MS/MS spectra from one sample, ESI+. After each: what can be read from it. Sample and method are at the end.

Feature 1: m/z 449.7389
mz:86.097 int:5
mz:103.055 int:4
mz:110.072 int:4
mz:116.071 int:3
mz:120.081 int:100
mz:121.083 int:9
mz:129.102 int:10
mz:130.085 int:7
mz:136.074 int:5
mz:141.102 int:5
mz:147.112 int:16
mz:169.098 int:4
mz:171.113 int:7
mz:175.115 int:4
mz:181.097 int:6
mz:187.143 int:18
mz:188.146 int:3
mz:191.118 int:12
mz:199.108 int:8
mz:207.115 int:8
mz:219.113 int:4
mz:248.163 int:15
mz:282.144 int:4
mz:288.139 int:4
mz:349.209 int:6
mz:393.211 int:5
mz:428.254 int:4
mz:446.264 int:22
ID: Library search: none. No confident formula. By mass alone: 147.112 C6H15N2O2+. Eluted at 3.0 min.

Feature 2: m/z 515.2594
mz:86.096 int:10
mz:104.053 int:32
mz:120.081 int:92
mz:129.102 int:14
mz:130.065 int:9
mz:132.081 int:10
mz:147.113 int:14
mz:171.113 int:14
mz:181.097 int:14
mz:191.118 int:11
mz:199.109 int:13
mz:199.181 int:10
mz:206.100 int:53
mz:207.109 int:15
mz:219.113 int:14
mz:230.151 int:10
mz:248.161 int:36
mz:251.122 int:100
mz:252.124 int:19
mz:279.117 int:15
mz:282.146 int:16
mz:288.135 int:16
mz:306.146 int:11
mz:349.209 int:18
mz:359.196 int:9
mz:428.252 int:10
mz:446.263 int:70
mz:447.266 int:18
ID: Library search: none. Tentative formulas, best first: C28H39N2O5S+ 0.10. By mass alone: 147.113 C6H15N2O2+, 132.081 C9H10N+, 130.065 C9H8N+, 86.096 C5H12N+. Eluted at 3.3 min.

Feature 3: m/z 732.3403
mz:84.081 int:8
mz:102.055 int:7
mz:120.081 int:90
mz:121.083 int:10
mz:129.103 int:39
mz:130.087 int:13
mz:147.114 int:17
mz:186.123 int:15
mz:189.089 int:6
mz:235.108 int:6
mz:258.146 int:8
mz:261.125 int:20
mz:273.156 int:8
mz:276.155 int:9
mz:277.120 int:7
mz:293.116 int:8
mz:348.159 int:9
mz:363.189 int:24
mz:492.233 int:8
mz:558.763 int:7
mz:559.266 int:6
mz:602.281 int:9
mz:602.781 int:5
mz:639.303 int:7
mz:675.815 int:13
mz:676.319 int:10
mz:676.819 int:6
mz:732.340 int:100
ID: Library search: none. No confident formula. By mass alone: 130.087 C6H12NO2+, 102.055 C4H8NO2+, 84.081 C5H10N+. Eluted at 3.3 min.

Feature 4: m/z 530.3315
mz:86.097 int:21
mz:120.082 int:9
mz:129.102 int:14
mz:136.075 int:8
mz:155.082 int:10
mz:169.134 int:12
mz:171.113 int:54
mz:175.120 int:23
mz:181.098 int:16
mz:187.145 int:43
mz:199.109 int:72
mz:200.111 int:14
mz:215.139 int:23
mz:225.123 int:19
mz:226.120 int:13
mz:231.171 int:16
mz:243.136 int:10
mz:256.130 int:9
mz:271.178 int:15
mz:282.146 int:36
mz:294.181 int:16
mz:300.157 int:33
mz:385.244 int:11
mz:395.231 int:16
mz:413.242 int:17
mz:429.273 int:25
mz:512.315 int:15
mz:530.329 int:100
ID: Ion formula probably C23H44N7O7+. This scan alone may not settle the call. Confidence 0.70. Eluted at 3.1 min.
Peak formulas, by exact mass: 86.097 C5H12N+; 155.082 C7H11N2O2+; 169.134 C9H17N2O+; 171.113 C8H15N2O2+; 175.120 C6H15N4O2+; 181.098 C9H13N2O2+; 187.145 C9H19N2O2+; 199.109 C9H15N2O3+; 215.139 C10H19N2O3+; 226.120 C10H16N3O3+; 231.171 C11H23N2O3+; 294.181 C15H24N3O3+; 300.157 C13H22N3O5+; 385.244 C18H33N4O5+; 530.329 C23H44N7O7+ (precursor)

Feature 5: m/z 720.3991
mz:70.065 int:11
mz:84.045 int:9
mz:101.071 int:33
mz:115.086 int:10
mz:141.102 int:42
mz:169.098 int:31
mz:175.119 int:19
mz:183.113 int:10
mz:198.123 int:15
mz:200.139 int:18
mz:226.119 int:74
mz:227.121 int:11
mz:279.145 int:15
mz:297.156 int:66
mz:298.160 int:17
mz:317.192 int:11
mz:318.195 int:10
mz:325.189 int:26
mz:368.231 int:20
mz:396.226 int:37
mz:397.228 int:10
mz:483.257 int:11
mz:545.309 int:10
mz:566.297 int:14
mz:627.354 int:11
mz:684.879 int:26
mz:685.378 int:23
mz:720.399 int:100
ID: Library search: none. No confident formula. By mass alone: 115.086 C5H11N2O+, 101.071 C4H9N2O+, 84.045 C4H6NO+, 70.065 C4H8N+. Commonly read as 70.065 (proline immonium), though other structures fit. Eluted at 3.2 min.

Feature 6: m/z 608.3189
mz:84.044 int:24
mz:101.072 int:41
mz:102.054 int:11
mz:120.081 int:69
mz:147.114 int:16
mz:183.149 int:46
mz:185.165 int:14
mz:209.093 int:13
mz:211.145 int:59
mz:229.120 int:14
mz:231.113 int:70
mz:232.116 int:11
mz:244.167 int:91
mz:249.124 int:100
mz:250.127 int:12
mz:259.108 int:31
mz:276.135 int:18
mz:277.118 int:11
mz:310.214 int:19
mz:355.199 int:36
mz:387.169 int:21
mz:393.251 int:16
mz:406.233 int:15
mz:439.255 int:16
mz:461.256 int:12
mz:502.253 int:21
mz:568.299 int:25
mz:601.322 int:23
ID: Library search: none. No confident formula. By mass alone: 101.072 C4H9N2O+, 84.044 C4H6NO+. Commonly read as 84.044 (glutamate or glutamine fragment), though other structures fit. Eluted at 3.3 min.

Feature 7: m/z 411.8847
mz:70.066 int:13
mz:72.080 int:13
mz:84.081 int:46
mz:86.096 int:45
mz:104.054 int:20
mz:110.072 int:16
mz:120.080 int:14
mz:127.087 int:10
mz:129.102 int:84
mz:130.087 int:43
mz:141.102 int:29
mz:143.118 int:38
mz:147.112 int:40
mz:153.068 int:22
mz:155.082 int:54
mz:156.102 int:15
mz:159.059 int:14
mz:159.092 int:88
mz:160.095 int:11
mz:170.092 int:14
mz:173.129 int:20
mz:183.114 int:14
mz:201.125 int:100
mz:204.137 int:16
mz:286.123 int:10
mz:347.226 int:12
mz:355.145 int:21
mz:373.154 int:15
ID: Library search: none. No confident formula. By mass alone: 170.092 C7H12N3O2+, 159.092 C10H11N2+, 147.112 C6H15N2O2+, 130.087 C6H12NO2+, 127.087 C6H11N2O+, 86.096 C5H12N+, 84.081 C5H10N+, 72.080 C4H10N+. Commonly read as 159.092 (tryptophan immonium), 86.096 (leucine or isoleucine immonium), 84.081 (lysine or pipecolate immonium), though other structures fit. Eluted at 3.1 min.

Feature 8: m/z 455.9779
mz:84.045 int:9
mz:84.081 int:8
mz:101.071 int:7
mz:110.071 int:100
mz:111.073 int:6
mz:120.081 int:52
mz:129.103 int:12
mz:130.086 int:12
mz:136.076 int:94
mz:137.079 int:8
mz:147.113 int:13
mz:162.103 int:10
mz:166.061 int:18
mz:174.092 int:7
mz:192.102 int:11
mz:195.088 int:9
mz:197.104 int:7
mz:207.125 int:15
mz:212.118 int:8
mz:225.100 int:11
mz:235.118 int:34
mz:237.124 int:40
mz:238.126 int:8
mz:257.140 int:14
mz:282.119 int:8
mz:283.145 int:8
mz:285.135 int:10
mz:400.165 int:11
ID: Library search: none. No confident formula. By mass alone: 147.113 C6H15N2O2+, 110.071 C5H8N3+, 101.071 C4H9N2O+, 84.081 C5H10N+, 84.045 C4H6NO+. Commonly read as 110.071 (histidine immonium), though other structures fit. Eluted at 3.3 min.

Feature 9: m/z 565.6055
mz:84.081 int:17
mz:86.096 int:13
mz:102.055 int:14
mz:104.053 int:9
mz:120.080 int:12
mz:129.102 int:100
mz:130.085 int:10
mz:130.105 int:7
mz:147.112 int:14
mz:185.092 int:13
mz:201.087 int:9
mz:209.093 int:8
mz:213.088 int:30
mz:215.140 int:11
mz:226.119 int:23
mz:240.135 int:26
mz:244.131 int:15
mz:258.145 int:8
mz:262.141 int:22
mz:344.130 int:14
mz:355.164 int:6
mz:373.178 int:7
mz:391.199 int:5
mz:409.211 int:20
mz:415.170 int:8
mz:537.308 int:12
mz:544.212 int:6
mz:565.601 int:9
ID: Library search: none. No confident formula. By mass alone: 102.055 C4H8NO2+, 86.096 C5H12N+, 84.081 C5H10N+. Commonly read as 84.081 (lysine or pipecolate immonium), though other structures fit. Eluted at 3.2 min.

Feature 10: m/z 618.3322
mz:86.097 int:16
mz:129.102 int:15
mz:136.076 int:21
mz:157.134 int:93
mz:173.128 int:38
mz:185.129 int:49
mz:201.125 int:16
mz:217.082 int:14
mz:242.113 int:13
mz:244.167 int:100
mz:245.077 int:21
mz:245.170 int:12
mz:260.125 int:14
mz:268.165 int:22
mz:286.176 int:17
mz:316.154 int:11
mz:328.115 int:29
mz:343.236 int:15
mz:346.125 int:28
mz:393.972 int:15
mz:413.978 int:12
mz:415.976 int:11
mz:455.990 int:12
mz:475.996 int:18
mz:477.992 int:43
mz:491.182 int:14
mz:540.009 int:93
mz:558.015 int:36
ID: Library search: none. No confident formula. By mass alone: 157.134 C8H17N2O+, 86.097 C5H12N+. Commonly read as 86.097 (leucine or isoleucine immonium), though other structures fit. Eluted at 3.2 min.

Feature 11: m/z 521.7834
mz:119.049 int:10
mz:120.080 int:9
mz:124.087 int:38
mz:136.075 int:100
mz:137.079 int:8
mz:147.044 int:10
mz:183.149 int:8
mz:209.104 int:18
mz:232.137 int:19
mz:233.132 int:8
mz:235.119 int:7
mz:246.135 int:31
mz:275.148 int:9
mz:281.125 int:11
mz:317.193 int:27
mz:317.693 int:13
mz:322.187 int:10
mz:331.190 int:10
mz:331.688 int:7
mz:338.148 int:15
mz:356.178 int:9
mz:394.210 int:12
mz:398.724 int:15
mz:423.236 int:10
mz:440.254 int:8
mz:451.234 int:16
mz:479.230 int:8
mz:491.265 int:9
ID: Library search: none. No confident formula. By mass alone: 124.087 C6H10N3+. Eluted at 3.1 min.

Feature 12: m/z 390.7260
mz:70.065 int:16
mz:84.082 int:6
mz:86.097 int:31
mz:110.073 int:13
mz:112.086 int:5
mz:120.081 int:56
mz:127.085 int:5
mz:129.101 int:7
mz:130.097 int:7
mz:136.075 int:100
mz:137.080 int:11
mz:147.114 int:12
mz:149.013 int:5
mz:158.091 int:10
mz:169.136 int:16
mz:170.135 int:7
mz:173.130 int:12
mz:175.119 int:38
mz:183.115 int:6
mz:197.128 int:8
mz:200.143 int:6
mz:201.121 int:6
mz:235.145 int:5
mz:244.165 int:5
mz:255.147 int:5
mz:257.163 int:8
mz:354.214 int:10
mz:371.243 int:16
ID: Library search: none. No confident formula. By mass alone: 86.097 C5H12N+, 84.082 C5H10N+, 70.065 C4H8N+. Commonly read as 86.097 (leucine or isoleucine immonium), 70.065 (proline immonium), though other structures fit. Eluted at 3.2 min.

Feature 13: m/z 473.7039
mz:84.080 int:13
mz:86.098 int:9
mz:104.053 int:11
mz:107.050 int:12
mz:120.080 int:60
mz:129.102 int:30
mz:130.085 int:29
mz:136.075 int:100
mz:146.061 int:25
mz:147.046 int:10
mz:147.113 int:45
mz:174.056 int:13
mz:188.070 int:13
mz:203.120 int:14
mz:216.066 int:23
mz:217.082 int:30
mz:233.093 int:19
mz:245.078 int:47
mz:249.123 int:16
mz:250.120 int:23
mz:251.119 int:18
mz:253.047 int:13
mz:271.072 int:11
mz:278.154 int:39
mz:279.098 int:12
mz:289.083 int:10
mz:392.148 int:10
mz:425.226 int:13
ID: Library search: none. No confident formula. By mass alone: 147.113 C6H15N2O2+, 107.050 C7H7O+, 86.098 C5H12N+, 84.080 C5H10N+. Eluted at 3.0 min.

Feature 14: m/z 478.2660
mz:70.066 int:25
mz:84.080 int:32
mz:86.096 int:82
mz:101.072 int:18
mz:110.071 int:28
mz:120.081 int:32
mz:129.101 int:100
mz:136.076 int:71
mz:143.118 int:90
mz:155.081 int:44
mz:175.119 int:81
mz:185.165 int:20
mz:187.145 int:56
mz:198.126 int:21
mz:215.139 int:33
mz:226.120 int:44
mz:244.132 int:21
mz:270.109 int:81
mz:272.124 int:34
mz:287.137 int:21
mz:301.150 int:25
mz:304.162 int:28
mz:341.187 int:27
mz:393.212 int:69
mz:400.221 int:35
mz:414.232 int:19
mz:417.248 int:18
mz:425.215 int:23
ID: Likely formula C21H37N5O6 ([M+Na]+, ion C21H37N5NaO6+). Another ion of the same compound would help confirm this. Confidence 0.79. Eluted at 3.1 min.
Peak formulas, by exact mass: 70.066 C4H8N+; 84.080 C5H10N+; 86.096 C5H12N+; 101.072 C4H9N2O+; 136.076 C8H10NO+; 143.118 C7H15N2O+; 155.081 C7H11N2O2+; 175.119 C6H15N4O2+; 185.165 C10H21N2O+; 187.145 C9H19N2O2+; 198.126 C12H17NNa+; 215.139 C10H19N2O3+; 244.132 C13H19NNaO2+; 287.137 C14H20N2NaO3+; 341.187 C20H25N2O3+; 414.232 C16H33N5NaO6+ (loss of C5H4); 417.248 C20H34N4NaO4+ (loss of CH3NO2)

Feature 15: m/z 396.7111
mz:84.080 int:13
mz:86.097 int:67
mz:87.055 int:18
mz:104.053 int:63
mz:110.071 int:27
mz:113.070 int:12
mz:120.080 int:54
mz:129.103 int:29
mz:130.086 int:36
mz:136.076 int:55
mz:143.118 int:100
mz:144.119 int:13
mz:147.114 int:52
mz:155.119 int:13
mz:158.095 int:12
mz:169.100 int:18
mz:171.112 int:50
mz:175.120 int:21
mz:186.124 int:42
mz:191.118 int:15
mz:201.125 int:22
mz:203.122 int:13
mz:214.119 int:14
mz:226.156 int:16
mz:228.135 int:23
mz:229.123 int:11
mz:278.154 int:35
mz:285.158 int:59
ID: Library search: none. No confident formula. By mass alone: 136.076 C8H10NO+, 113.070 C5H9N2O+, 110.071 C5H8N3+, 87.055 C3H7N2O+, 86.097 C5H12N+, 84.080 C5H10N+. Commonly read as 136.076 (tyrosine immonium), 110.071 (histidine immonium), 86.097 (leucine or isoleucine immonium), though other structures fit. Eluted at 3.1 min.

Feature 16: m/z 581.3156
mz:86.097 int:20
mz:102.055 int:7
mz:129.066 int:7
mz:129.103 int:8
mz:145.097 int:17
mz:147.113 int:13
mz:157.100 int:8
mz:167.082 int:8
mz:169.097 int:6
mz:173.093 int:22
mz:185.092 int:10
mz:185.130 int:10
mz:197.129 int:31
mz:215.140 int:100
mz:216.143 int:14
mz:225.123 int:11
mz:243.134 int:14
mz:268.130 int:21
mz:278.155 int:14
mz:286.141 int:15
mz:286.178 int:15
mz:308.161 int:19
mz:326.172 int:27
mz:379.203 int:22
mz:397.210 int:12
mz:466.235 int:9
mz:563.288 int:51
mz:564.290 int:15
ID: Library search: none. No confident formula. By mass alone: 147.113 C6H15N2O2+, 145.097 C6H13N2O2+, 129.066 C5H9N2O2+, 102.055 C4H8NO2+, 86.097 C5H12N+. Commonly read as 86.097 (leucine or isoleucine immonium), though other structures fit. Eluted at 3.2 min.

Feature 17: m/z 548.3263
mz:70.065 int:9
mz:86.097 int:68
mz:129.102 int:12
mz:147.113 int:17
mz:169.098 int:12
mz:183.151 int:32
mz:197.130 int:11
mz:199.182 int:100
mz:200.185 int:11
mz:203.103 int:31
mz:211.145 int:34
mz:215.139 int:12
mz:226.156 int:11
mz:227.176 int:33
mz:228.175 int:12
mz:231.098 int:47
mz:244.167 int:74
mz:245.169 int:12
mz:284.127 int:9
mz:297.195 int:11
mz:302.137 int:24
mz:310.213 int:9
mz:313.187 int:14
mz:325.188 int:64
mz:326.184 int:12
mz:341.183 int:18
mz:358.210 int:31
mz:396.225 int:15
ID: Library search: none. No confident formula. By mass alone: 147.113 C6H15N2O2+, 86.097 C5H12N+, 70.065 C4H8N+. Commonly read as 86.097 (leucine or isoleucine immonium), though other structures fit. Eluted at 3.1 min.

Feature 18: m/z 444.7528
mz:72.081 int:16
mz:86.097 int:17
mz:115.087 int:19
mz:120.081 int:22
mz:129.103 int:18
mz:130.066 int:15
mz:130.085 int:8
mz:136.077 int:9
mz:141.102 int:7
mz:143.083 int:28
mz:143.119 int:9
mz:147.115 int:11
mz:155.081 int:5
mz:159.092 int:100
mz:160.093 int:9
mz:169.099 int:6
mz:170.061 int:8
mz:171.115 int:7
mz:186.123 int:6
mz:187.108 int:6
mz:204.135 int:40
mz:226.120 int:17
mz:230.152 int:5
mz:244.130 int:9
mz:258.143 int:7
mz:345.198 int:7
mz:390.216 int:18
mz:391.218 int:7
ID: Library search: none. No confident formula. By mass alone: 159.092 C10H11N2+, 143.119 C7H15N2O+, 136.077 C8H10NO+, 115.087 C5H11N2O+, 86.097 C5H12N+, 72.081 C4H10N+. Commonly read as 159.092 (tryptophan immonium), 86.097 (leucine or isoleucine immonium), though other structures fit. Eluted at 3.2 min.

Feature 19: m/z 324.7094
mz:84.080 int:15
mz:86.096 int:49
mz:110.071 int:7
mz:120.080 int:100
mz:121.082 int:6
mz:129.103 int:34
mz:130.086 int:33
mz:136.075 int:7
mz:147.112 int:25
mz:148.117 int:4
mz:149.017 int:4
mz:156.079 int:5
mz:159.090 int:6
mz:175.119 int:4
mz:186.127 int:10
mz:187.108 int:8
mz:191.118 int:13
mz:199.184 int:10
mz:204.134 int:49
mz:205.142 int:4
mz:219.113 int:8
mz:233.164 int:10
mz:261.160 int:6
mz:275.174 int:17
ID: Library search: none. No confident formula. By mass alone: 110.071 C5H8N3+, 86.096 C5H12N+, 84.080 C5H10N+. Commonly read as 86.096 (leucine or isoleucine immonium), though other structures fit. Eluted at 3.0 min.

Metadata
Source: Mus musculus
Mass spectrometer: impact
Preparation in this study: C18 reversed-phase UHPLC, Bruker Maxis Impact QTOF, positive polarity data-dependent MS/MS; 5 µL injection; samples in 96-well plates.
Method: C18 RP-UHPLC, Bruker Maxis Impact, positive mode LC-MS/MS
Tags: GNPS, Metabolomics, mus musculus
